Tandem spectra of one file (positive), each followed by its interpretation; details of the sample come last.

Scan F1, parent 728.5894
85.1014 100 C6H13+
87.0806 27 C5H11O+
89.0598 81
97.1013 18 C7H13+
99.1169 14 C7H15+
101.0598 14 C5H9O2+
103.0754 83 C5H11O2+
111.1168 12 C8H15+
131.1068 20 C7H15O2+
133.0860 14
147.1017 20 C7H15O3+
169.1954 11 C12H25+
227.2369 12 C15H31O+
271.2635 48 C17H35O2+
Assignment: [M+NH4]+ of C38H78O11; a weak lead is CCCCCCCCCCCCOCC(C)OCC(C)OCC(C)OCC(C)OCC(C)OCC(C)OCCOCCOCCOCCO or something close to it. Likely class: Organooxygen compounds. Retention 6.0 min.

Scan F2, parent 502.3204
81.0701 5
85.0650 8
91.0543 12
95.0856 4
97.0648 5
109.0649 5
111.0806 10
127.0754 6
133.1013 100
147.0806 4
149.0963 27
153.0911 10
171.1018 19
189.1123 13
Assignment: Candidate ion formulas, none certain: C26H48NO6S+ (100% of fragment height). If C26H48NO6S+: main product ions: 189.1123 C9H17O4+, 171.1018 C9H15O3+, 153.0911 C9H13O2+, 149.0963 C10H13O+, 133.1013 C10H13+, 127.0754 C7H11O2+, 111.0806 C7H11O+, 109.0649 C7H9O+, 97.0648 C6H9O+, 91.0543 C7H7+, 85.0650 C5H9O+, 81.0701 C6H9+. Retention 6.0 min.

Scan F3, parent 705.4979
85.1013 22 C6H13+
91.0544 3
105.0700 4
109.1010 3
117.0700 4 C9H9+
119.0858 3
123.0421 5
137.0577 3
209.0783 3
251.0471 6 C12H12O4P+
327.0783 98 C18H16O4P+
453.2194 56 C27H34O4P+
579.3599 67 C36H52O4P+
705.5017 100 C45H70O4P+ (precursor)
Assignment: Ion formula probably C45H70O4P+. Retention 6.0 min.
Chance of each structure for C45H69O4P [M+H]+: 9% tris(2-nonylphenyl) phosphate, CCCCCCCCCc1ccccc1OP(=O)(Oc1ccccc1CCCCCCCCC)Oc1ccccc1CCCCCCCCC; 7% tris[2-(7-methyloctyl)phenyl] phosphate, CC(C)CCCCCCc1ccccc1OP(=O)(Oc1ccccc1CCCCCCC(C)C)Oc1ccccc1CCCCCCC(C)C; 7% tris(4-nonylphenyl) phosphate, CCCCCCCCCc1ccc(OP(=O)(Oc2ccc(CCCCCCCCC)cc2)Oc2ccc(CCCCCCCCC)cc2)cc1; 4% CCCCCCC(C)(C)c1ccc(OP(=O)(Oc2ccc(C(C)(C)CCCCCC)cc2)Oc2ccc(C(C)(C)CCCCCC)cc2)cc1 (in silico); 73% something else

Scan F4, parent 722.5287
85.1013 12 C6H13+
251.0478 3
327.0783 58 C18H16O4P+
453.2194 35 C27H34O4P+
579.3603 42 C36H52O4P+
705.5012 100 C45H70O4P+ (loss of NH3)
Assignment: Ion formula probably C45H73NO4P+. Retention 6.0 min.
Chance of each structure for C45H69O4P [M+NH4]+: 20% tris(4-nonylphenyl) phosphate, CCCCCCCCCc1ccc(OP(=O)(Oc2ccc(CCCCCCCCC)cc2)Oc2ccc(CCCCCCCCC)cc2)cc1; 5% tris(2-nonylphenyl) phosphate, CCCCCCCCCc1ccccc1OP(=O)(Oc1ccccc1CCCCCCCCC)Oc1ccccc1CCCCCCCCC; 3% (3-nonylphenyl) bis(4-nonylphenyl) phosphate, CCCCCCCCCc1ccc(OP(=O)(Oc2ccc(CCCCCCCCC)cc2)Oc2cccc(CCCCCCCCC)c2)cc1; 3% CC(C)CCCCCCc1ccc(OP(=O)(Oc2ccc(CCCCCCC(C)C)cc2)Oc2ccc(CCCCCCC(C)C)cc2)cc1 (in silico); 69% something else

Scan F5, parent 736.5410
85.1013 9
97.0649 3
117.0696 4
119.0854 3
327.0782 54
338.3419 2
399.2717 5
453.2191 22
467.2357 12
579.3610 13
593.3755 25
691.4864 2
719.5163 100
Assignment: Neutral losses: NH3 to 719.5163. Small ions: 85.1013 C6H13+. Candidate ion formulas, none certain: C48H70N3O3+ (94% of fragment height). Retention 6.0 min.

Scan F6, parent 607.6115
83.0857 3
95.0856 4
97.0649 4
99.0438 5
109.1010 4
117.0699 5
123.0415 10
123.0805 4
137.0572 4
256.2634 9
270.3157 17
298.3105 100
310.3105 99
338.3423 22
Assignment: Candidate ion formulas, none certain: C39H79N2O2+ (89% of fragment height). Retention 6.0 min.

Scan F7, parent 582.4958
83.0858 19 C6H11+
85.1013 100 C6H13+
89.0599 42
97.0649 38 C6H9O+
99.0442 22 C5H7O2+
99.1168 17 C7H15+
103.0754 47 C5H11O2+
109.1011 24 C8H13+
115.0754 16 C6H11O2+
117.0698 27 C9H9+
117.0912 20 C6H13O2+
123.0804 22
271.2626 17 C17H35O2+
298.3107 16 C19H40NO+
Assignment: [M+NH4]+ of C31H64O8; a weak lead is CCCCCCCCCCCCOCC(C)OCC(C)OCC(C)OCC(C)OCC(C)OCCOCCO or something close to it. Likely class: Organooxygen compounds. Retention 6.0 min.
Chance of each structure for C31H64O8 [M+NH4]+: 35% CCCCCCCCCCCCOCC(C)OCC(C)OCC(C)OCC(C)OCC(C)OCCOCCO; 65% something else

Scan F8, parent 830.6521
83.0857 13 C6H11+
85.1013 100 C6H13+
87.0441 15 C4H7O2+
87.0804 16 C5H11O+
89.0598 81 C4H9O2+
97.1012 16 C7H13+
99.1168 16 C7H15+
103.0754 59 C5H11O2+
117.0909 15 C6H13O2+
133.0861 31 C6H13O3+
147.1018 22 C7H15O3+
227.2372 17 C15H31O+
271.2636 14 C17H35O2+
285.2783 16 C18H37O2+
Assignment: Likely formula C43H88O13 ([M+NH4]+, ion C43H92NO13+). Retention 6.1 min.

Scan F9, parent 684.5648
85.1013 100 C6H13+
89.0598 59
97.1013 15 C7H13+
99.1169 11 C7H15+
101.0600 11 C5H9O2+
103.0754 49 C5H11O2+
111.1171 11 C8H15+
113.1326 11 C8H17+
117.0911 19 C6H13O2+
133.0859 23
147.1015 17 C7H15O3+
227.2375 19 C15H31O+
285.2793 17 C18H37O2+
299.2951 13 C19H39O2+
Assignment: Likely formula C36H74O10 ([M+NH4]+, ion C36H78NO10+). Retention 6.1 min.
Chance of each structure for C36H74O10 [M+NH4]+: 27% CCCCCCCCCCCCOCC(C)OCC(C)OCC(C)OCC(C)OCC(C)OCC(C)OCCOCCOCCO; 73% something else

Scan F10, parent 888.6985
83.0858 13 C6H11+
85.1014 100 C6H13+
87.0807 25 C5H11O+
89.0598 98 C4H9O2+
97.1014 23 C7H13+
101.0596 19 C5H9O2+
103.0755 65 C5H11O2+
111.1169 20 C8H15+
131.1068 24 C7H15O2+
133.0865 14 C6H13O3+
147.1015 15 C7H15O3+
257.2480 13 C16H33O2+
271.2637 35 C17H35O2+
315.2904 15 C19H39O3+
Assignment: Likely formula C46H94O14 ([M+NH4]+, ion C46H98NO14+). Retention 6.1 min.

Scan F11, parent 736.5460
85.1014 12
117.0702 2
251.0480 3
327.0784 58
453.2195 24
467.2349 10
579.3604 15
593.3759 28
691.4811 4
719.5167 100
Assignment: Small ions: 85.1014 C6H13+. Candidate ion formulas, none certain: C39H75N3NaO8+ (94% of fragment height). Retention 6.1 min.

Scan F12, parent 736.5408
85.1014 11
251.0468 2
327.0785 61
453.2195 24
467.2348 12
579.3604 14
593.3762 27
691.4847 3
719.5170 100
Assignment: Neutral losses: NH3 to 719.5170. Candidate ion formulas, none certain: C48H70N3O3+ (100% of fragment height). If C48H70N3O3+: main product ions: 719.5170 C48H67N2O3+, 593.3762 C39H49N2O3+, 579.3604 C38H47N2O3+, 467.2348 C30H31N2O3+, 453.2195 C29H29N2O3+, 85.1014 C6H13+. Retention 6.1 min.

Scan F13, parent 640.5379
83.0857 18 C6H11+
85.1014 100 C6H13+
89.0597 50
95.0855 16 C7H11+
97.0650 19 C6H9O+
97.1014 17 C7H13+
101.0599 17 C5H9O2+
103.0755 37 C5H11O2+
109.1014 24 C8H13+
111.1168 16 C8H15+
117.0911 25 C6H13O2+
123.0805 20
147.1019 15 C7H15O3+
285.2792 17 C18H37O2+
Assignment: Likely formula C34H70O9 ([M+NH4]+, ion C34H74NO9+). Likely class: Organooxygen compounds. This scan alone may not settle the call. Retention 6.1 min.
Chance of each structure for C34H70O9 [M+NH4]+: 43% CCCCCCCCCCCCOCC(C)OCC(C)OCC(C)OCC(C)OCC(C)OCC(C)OCCOCCO; 57% something else

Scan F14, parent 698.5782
83.0857 12 C6H11+
85.1014 100 C6H13+
87.0806 25 C5H11O+
89.0598 47
97.1013 18 C7H13+
99.1169 14 C7H15+
103.0755 73 C5H11O2+
111.1170 15 C8H15+
117.0911 15 C6H13O2+
131.1068 14 C7H15O2+
147.1016 12 C7H15O3+
227.2373 13 C15H31O+
271.2635 31 C17H35O2+
285.2793 11 C18H37O2+
Assignment: Ion formula probably C37H80NO10+. Retention 6.1 min.
Chance of each structure for C37H76O10 [M+NH4]+: 6% CCCCCCCCCCCCOCC(C)OCC(C)OCC(C)OCC(C)OCC(C)OCC(C)OCC(C)OCCOCCO (in silico); 5% CCCCCCCCCCCCCOCC(C)OCC(C)OCC(C)OCC(C)OCC(C)OCC(C)OCCOCCOCCO; 5% CCCCCCCCCCCCCCOCC(C)OCC(C)OCC(C)OCC(C)OCC(C)OCCOCCOCCOCCO; 84% something else

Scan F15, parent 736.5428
85.1013 12 C6H13+
251.0462 2
327.0784 58 C18H16O4P+
453.2193 25 C27H34O4P+
467.2352 13 C28H36O4P+
579.3608 15 C36H52O4P+
593.3762 25 C37H54O4P+
691.4848 3
719.5168 100 C46H72O4P+ (loss of NH3)
Assignment: Ion formula probably C46H75NO4P+. This ion alone may not settle the call. Retention 6.1 min.

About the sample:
Organism or sample type: Marinobacter
Acquired on: Q Exactive
Preparation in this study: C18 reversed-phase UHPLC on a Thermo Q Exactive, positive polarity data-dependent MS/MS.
Treatment: iron 3 mM
Data set: Bacterial inhibitory zone exp 20190118
Repository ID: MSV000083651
